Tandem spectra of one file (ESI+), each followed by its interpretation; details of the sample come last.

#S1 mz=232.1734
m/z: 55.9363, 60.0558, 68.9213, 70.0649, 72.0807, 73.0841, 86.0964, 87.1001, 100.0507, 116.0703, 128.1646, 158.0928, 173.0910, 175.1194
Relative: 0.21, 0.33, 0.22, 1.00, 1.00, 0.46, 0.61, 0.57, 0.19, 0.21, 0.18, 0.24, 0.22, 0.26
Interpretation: [M+H]+ of C11H22N2O3; a weak lead is ValylIsoleucine, CCC(C)C(NC(=O)C(N)C(C)C)C(=O)O or something close to it. Likely class: Carboxylic acids and derivatives. The selected precursor is its M+1 isotope peak. Confidence 0.51. The spectrum may be mixed. tR 854 s. CE 50.

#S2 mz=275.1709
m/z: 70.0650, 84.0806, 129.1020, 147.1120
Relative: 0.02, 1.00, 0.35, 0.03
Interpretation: [M+H]+ of C11H22N4O4; a weak lead is Lys-Gln, NCCCCC(N)C(=O)NC(CCC(N)=O)C(=O)O or something close to it. Likely class: Carboxylic acids and derivatives. Confidence 0.59. tR 851 s. CE 50.
Ranked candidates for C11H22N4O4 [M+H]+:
Lys-Gln, NCCCCC(N)C(=O)NC(CCC(N)=O)C(=O)O (59%)
none of these (41%)
Assigned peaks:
84.0806 C5H10N+
129.1020 C6H13N2O+

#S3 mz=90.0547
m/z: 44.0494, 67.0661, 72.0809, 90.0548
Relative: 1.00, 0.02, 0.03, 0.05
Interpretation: C3H8NO2+; most likely C3H7NO2 as [M+H]+. No structure assigned. Confidence 0.76. tR 850 s. CE 50.
Ranked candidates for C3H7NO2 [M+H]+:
Alanine, CC(N)C(=O)O (34%)
none of these (66%)
Assigned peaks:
44.0494 C2H6N+ loss of CH2O2
90.0548 C3H8NO2+ precursor

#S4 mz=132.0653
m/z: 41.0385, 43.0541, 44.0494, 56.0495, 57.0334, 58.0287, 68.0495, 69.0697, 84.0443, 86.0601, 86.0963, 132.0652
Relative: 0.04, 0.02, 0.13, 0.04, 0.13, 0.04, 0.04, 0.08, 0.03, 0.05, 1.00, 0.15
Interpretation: Composition C5H10NO3+; not identified further. Much of the strong signal is not assigned to this ion. The spectrum may be mixed. tR 855 s. CE 50.

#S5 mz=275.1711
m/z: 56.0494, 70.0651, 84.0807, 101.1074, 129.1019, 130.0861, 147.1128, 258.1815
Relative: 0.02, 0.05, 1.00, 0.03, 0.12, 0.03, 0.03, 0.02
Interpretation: [M+H]+ of C11H22N4O4; a weak lead is Lys-Gln, NCCCCC(N)C(=O)NC(CCC(N)=O)C(=O)O or something close to it. Likely class: Carboxylic acids and derivatives. Confidence 0.60. The spectrum may be mixed. tR 856 s. CE 50.
Ranked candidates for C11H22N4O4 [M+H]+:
Lys-Gln, NCCCCC(N)C(=O)NC(CCC(N)=O)C(=O)O (60%)
none of these (40%)
Assigned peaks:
70.0651 C4H8N+
84.0807 C5H10N+
129.1019 C6H13N2O+

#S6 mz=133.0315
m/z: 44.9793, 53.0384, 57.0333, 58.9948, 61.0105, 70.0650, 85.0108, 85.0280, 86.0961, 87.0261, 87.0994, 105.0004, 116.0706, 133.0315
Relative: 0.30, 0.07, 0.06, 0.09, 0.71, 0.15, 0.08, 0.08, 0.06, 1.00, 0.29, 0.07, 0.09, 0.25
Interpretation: Losses from the precursor: CH2O2 to 87.0261. Fragments with one fitting formula: 85.0280 C4H5O2+, 57.0333 C3H5O+, 53.0384 C4H5+. No formula scored well. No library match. The spectrum may be mixed. tR 855 s. CE 50.

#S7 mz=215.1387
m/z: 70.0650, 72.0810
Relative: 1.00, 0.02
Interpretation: [M+H]+ of C10H18N2O3; probably H-Pro-Val-OH, CC(C)C(NC(=O)C1CCCN1)C(=O)O or a near isomer. Likely class: Carboxylic acids and derivatives. Confidence 0.78. tR 854 s. CE 50.
Ranked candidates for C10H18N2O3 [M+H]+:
H-Pro-Val-OH, CC(C)C(NC(=O)C1CCCN1)C(=O)O (78%)
none of these (22%)
Assigned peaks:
70.0650 C4H8N+

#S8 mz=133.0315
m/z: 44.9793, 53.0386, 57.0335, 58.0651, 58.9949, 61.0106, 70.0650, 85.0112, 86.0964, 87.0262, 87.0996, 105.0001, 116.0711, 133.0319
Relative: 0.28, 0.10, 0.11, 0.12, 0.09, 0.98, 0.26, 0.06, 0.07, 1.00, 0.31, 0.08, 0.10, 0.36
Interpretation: Losses from the precursor: CH2O2 to 87.0262. Fragments with one fitting formula: 57.0335 C3H5O+, 53.0386 C4H5+. No formula scored well. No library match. The spectrum may be mixed. tR 850 s. CE 50.

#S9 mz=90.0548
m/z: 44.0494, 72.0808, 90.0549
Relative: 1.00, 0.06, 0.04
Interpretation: C3H8NO2+; most likely C3H7NO2 as [M+H]+. No structure assigned. Confidence 0.76. tR 855 s. CE 50.
Ranked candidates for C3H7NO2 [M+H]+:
Alanine, CC(N)C(=O)O (30%)
none of these (70%)
Assigned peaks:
44.0494 C2H6N+ loss of CH2O2
90.0549 C3H8NO2+ precursor

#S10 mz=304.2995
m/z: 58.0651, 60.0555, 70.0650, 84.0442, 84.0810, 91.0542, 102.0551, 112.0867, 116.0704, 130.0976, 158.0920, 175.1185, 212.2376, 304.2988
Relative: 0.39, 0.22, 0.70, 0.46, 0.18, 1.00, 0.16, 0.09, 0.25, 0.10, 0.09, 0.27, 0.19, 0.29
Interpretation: [M]+ of C21H38N; a weak lead is Benzododecinium, CCCCCCCCCCCC[N+](C)(C)Cc1ccccc1 or something close to it. Confidence 0.59. The spectrum may be mixed. tR 857 s. CE 50.
Ranked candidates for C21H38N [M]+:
Benzododecinium, CCCCCCCCCCCC[N+](C)(C)Cc1ccccc1 (59%)
none of these (41%)
Assigned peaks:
58.0651 C3H8N+
70.0650 C4H8N+
84.0810 C5H10N+
91.0542 C7H7+
212.2376 C14H30N+ loss of C7H8
304.2988 C21H38N+ precursor

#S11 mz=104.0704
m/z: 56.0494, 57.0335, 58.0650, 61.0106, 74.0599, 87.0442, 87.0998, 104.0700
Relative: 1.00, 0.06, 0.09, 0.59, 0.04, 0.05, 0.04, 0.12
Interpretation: C4H10NO2+; most likely C4H9NO2 as [M+H]+. No structure assigned. Confidence 0.86. tR 850 s. CE 50.
Ranked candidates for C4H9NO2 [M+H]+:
(3-aminooxetan-3-yl)methanol, NC1(CO)COC1 (11%)
none of these (89%)
Assigned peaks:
56.0494 C3H6N+ loss of CH4O2
57.0335 C3H5O+ loss of CH5NO
58.0650 C3H8N+ loss of CH2O2
87.0442 C4H7O2+ loss of NH3
104.0700 C4H10NO2+ precursor

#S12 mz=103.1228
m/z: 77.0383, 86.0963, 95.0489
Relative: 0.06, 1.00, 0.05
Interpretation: Likely Cadaverine, NCCCCCN (C5H14N2, [M+H]+). Likely class: Organonitrogen compounds. Confidence 0.86. tR 853 s. CE 50.
Ranked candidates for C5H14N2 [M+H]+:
Cadaverine, NCCCCCN (86%)
none of these (14%)
Assigned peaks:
86.0963 C5H12N+ loss of NH3

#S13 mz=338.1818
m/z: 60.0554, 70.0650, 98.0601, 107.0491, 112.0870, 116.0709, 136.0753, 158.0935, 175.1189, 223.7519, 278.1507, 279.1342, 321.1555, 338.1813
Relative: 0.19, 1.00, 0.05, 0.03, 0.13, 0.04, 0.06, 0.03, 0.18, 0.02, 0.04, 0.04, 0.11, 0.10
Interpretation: [M+H]+ of C15H23N5O4; a weak lead is Arginyltyrosine, N=C(N)NCCCC(N)C(=O)NC(Cc1ccc(O)cc1)C(=O)O or something close to it. Likely class: Carboxylic acids and derivatives. Confidence 0.51. tR 855 s. CE 50.
Ranked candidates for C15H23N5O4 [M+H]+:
Arginyltyrosine, N=C(N)NCCCC(N)C(=O)NC(Cc1ccc(O)cc1)C(=O)O (13%)
Kyotorphin, N=C(N)NCCCC(NC(=O)C(N)Cc1ccc(O)cc1)C(=O)O (10%)
none of these (77%)
Assigned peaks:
70.0650 C4H8N+
98.0601 C5H8NO+
112.0870 C5H10N3+
116.0709 C5H10NO2+
136.0753 C8H10NO+
175.1189 C6H15N4O2+
321.1555 C15H21N4O4+ loss of NH3
338.1813 C15H24N5O4+ precursor

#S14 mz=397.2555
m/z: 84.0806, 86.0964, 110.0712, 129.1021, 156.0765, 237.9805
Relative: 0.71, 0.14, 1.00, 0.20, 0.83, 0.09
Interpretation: [M+H]+ of C18H32N6O4; a weak lead is CC(C)CC(NC(=O)C(N)CCCCN)C(=O)NC(Cc1cnc[nH]1)C(=O)O or something close to it. Likely class: Polypeptides. Confidence 0.52. tR 849 s. CE 50.
Ranked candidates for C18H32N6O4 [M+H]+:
CC(C)CC(NC(=O)C(N)CCCCN)C(=O)NC(Cc1cnc[nH]1)C(=O)O (7%)
CCC(C)C(NC(=O)C(N)CCCCN)C(=O)NC(Cc1cnc[nH]1)C(=O)O (7%)
none of these (86%)
Assigned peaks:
84.0806 C5H10N+
86.0964 C5H12N+
110.0712 C5H8N3+
129.1021 C6H13N2O+
156.0765 C6H10N3O2+

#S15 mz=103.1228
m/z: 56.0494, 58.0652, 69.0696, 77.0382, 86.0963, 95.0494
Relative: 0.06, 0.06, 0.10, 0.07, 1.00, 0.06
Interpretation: Likely Cadaverine, NCCCCCN (C5H14N2, [M+H]+). Likely class: Organonitrogen compounds. Confidence 0.86. tR 858 s. CE 50.
Ranked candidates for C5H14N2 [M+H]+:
Cadaverine, NCCCCCN (86%)
none of these (14%)
Assigned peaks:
56.0494 C3H6N+ loss of C2H9N
58.0652 C3H8N+ loss of C2H7N
86.0963 C5H12N+ loss of NH3

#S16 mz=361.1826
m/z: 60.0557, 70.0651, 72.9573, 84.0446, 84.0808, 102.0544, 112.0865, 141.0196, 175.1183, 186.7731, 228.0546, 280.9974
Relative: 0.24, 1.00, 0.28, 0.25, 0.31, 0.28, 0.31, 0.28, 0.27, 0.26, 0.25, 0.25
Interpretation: C13H25N6O6+; most likely C13H24N6O6 as [M+H]+. No structure assigned. Likely class: Polypeptides. A better scan would help confirm this. Confidence 0.93. tR 857 s. CE 50.
Ranked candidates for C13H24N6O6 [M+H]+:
GER, NCC(=O)NC(CCC(=O)O)C(=O)NC(CCCN=C(N)N)C(=O)O (44%)
none of these (56%)
Assigned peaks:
70.0651 C4H8N+
84.0446 C4H6NO+
84.0808 C5H10N+
102.0544 C4H8NO2+
112.0865 C5H10N3+
175.1183 C6H15N4O2+

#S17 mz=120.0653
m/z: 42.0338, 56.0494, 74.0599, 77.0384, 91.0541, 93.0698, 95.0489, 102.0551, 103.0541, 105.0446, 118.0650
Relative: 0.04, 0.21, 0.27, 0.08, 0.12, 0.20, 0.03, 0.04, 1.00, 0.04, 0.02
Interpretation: Composition C4H10NO3+; not identified further. The spectrum may be mixed. tR 851 s. CE 50.

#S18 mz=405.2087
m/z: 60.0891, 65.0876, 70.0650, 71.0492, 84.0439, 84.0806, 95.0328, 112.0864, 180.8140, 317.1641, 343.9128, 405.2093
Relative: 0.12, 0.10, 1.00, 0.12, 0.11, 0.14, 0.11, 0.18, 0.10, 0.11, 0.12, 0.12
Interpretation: [M+H]+ of C15H28N6O7; a weak lead is Arg-Thr-Glu, CC(O)C(NC(=O)C(N)CCCN=C(N)N)C(=O)NC(CCC(=O)O)C(=O)O or something close to it. A better scan would help confirm this. Confidence 0.51. tR 856 s. CE 50.
Assigned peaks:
70.0650 C4H8N+
71.0492 C4H7O+
84.0439 C4H6NO+
84.0806 C5H10N+
112.0864 C5H10N3+
405.2093 C15H29N6O7+ precursor

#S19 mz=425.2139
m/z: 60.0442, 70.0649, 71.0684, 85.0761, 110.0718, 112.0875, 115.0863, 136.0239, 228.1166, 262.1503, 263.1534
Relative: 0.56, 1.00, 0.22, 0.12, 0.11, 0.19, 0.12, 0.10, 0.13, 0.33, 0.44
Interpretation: [M+H]+ of C18H28N6O6; a weak lead is Ser-Arg-Tyr, NC(N)=NCCCC(NC(=O)C(N)CO)C(=O)NC(Cc1ccc(O)cc1)C(=O)O or something close to it. Likely class: Polypeptides. Confidence 0.52. tR 853 s. CE 50.
Ranked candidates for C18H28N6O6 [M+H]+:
Ser-Arg-Tyr, NC(N)=NCCCC(NC(=O)C(N)CO)C(=O)NC(Cc1ccc(O)cc1)C(=O)O (41%)
none of these (59%)
Assigned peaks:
60.0442 C2H6NO+
70.0649 C4H8N+
85.0761 C4H9N2+
110.0718 C5H8N3+
112.0875 C5H10N3+
115.0863 C5H11N2O+
136.0239 C3H6NO5+
262.1503 C9H20N5O4+

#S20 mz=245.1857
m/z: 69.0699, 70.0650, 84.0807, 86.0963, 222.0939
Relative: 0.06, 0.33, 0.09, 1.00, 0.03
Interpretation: [M+H]+ of C12H24N2O3; a weak lead is H-Leu-Ile-OH, CCC(C)C(NC(=O)C(N)CC(C)C)C(=O)O or something close to it. Likely class: Carboxylic acids and derivatives. Confidence 0.57. tR 858 s. CE 50.
Assigned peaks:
69.0699 C5H9+
70.0650 C4H8N+
84.0807 C5H10N+
86.0963 C5H12N+

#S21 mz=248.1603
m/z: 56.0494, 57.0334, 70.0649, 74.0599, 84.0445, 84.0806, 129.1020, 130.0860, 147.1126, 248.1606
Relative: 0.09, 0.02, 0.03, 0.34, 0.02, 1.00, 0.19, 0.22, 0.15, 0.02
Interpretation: [M+H]+ of C10H21N3O4; probably Thr-Lys, CC(O)C(N)C(=O)NC(CCCCN)C(=O)O or a near isomer. Likely class: Carboxylic acids and derivatives. Confidence 0.73. tR 853 s. CE 50.
Ranked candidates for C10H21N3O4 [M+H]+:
Thr-Lys, CC(O)C(N)C(=O)NC(CCCCN)C(=O)O (73%)
none of these (27%)
Assigned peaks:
56.0494 C3H6N+
74.0599 C3H8NO+
84.0806 C5H10N+
129.1020 C6H13N2O+
130.0860 C6H12NO2+
147.1126 C6H15N2O2+
248.1606 C10H22N3O4+ precursor

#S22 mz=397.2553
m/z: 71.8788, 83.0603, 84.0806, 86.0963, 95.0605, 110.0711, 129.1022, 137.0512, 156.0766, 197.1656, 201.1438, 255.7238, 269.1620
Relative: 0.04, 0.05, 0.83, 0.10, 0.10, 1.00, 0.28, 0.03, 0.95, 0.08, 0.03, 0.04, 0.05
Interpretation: [M+H]+ of C18H32N6O4; a weak lead is CC(C)CC(NC(=O)C(Cc1cnc[nH]1)NC(=O)C(N)CCCCN)C(=O)O or something close to it. Likely class: Polypeptides. Confidence 0.52. tR 854 s. CE 50.
Assigned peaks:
83.0603 C4H7N2+
84.0806 C5H10N+
86.0963 C5H12N+
95.0605 C5H7N2+
110.0711 C5H8N3+
129.1022 C6H13N2O+
156.0766 C6H10N3O2+

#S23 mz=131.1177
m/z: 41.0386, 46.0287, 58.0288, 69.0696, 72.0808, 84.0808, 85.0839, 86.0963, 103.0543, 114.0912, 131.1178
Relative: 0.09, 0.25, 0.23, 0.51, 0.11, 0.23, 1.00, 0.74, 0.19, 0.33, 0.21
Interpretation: C6H15N2O+; most likely C6H14N2O as [M+H]+. No structure assigned. Likely class: Carboxylic acids and derivatives. Confidence 0.96. tR 857 s. CE 50.
Ranked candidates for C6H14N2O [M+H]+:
N-(5-aminopentyl)formamide, NCCCCCNC=O (45%)
none of these (55%)
Assigned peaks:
41.0386 C3H5+ loss of C3H10N2O
46.0287 CH4NO+ loss of C5H11N
58.0288 C2H4NO+ loss of C4H11N
69.0696 C5H9+ loss of CH6N2O
72.0808 C4H10N+ loss of C2H5NO
84.0808 C5H10N+ loss of CH5NO
86.0963 C5H12N+ loss of CH3NO
114.0912 C6H12NO+ loss of NH3
131.1178 C6H15N2O+ precursor

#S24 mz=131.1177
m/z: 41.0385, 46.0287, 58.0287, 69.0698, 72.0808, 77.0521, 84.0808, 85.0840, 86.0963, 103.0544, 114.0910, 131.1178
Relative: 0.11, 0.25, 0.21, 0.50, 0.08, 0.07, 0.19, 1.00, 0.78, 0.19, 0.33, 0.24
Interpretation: C6H15N2O+; most likely C6H14N2O as [M+H]+. No structure assigned. Likely class: Carboxylic acids and derivatives. Confidence 0.96. tR 852 s. CE 50.
Ranked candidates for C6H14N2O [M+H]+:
N-(5-aminopentyl)formamide, NCCCCCNC=O (45%)
none of these (55%)
Assigned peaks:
41.0385 C3H5+ loss of C3H10N2O
46.0287 CH4NO+ loss of C5H11N
58.0287 C2H4NO+ loss of C4H11N
69.0698 C5H9+ loss of CH6N2O
72.0808 C4H10N+ loss of C2H5NO
84.0808 C5H10N+ loss of CH5NO
86.0963 C5H12N+ loss of CH3NO
114.0910 C6H12NO+ loss of NH3
131.1178 C6H15N2O+ precursor

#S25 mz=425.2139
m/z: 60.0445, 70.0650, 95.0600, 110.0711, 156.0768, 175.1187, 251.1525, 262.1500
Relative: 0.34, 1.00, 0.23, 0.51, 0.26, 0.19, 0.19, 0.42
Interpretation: C18H29N6O6+; most likely C18H28N6O6 as [M+H]+. No structure assigned. Likely class: Polypeptides. Confidence 0.97. tR 858 s. CE 50.
Ranked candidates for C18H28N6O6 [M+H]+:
Ser-Arg-Tyr, NC(N)=NCCCC(NC(=O)C(N)CO)C(=O)NC(Cc1ccc(O)cc1)C(=O)O (27%)
none of these (73%)
Assigned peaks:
60.0445 C2H6NO+
70.0650 C4H8N+
95.0600 C5H7N2+
110.0711 C5H8N3+
156.0768 C6H10N3O2+
175.1187 C6H15N4O2+
262.1500 C9H20N5O4+

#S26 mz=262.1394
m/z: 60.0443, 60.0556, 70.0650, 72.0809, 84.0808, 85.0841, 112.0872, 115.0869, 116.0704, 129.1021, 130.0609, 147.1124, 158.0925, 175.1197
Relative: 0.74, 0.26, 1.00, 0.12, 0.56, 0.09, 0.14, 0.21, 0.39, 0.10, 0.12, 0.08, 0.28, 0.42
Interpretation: C10H20N3O5+; most likely C10H19N3O5 as [M+H]+. No structure assigned. Likely class: Carboxylic acids and derivatives. Confidence 0.80. The spectrum may be mixed. tR 858 s. CE 50.
Assigned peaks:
60.0443 C2H6NO+
70.0650 C4H8N+
72.0809 C4H10N+
84.0808 C5H10N+
112.0872 C5H10N3+
115.0869 C5H11N2O+
116.0704 C5H10NO2+
129.1021 C6H13N2O+
130.0609 C4H8N3O2+
147.1124 C6H15N2O2+
158.0925 C6H12N3O2+

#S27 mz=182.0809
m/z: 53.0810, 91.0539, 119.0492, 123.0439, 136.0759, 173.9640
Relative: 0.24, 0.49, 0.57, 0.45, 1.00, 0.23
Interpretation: Likely Tyrosine, NC(Cc1ccc(O)cc1)C(=O)O (C9H11NO3, [M+H]+). Likely class: Carboxylic acids and derivatives. Confidence 0.90. tR 852 s. CE 50.
Ranked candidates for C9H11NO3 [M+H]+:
Tyrosine, NC(Cc1ccc(O)cc1)C(=O)O (90%)
none of these (10%)
Assigned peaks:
91.0539 C7H7+ benzyl/tropylium
119.0492 C8H7O+ loss of CH5NO2
123.0439 C7H7O2+ loss of C2H5NO
136.0759 C8H10NO+ tyrosine immonium

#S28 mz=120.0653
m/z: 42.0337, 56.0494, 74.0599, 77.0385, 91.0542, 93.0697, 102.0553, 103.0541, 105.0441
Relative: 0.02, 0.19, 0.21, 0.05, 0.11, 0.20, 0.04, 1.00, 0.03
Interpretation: Composition C4H10NO3+; not identified further. tR 856 s. CE 50.

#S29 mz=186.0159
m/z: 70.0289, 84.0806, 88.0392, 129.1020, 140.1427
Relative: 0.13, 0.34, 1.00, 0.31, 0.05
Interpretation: Likely O-phosphoserine, NC(COP(=O)(O)O)C(=O)O (C3H8NO6P, [M+H]+). Confidence 0.85. tR 854 s. CE 50.
Ranked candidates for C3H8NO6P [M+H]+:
O-phosphoserine, NC(COP(=O)(O)O)C(=O)O (85%)
none of these (15%)
Assigned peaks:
70.0289 C3H4NO+
88.0392 C3H6NO2+ loss of H3PO4

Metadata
Acquired on: Thermo Orbitrap Exploris 240
Sample: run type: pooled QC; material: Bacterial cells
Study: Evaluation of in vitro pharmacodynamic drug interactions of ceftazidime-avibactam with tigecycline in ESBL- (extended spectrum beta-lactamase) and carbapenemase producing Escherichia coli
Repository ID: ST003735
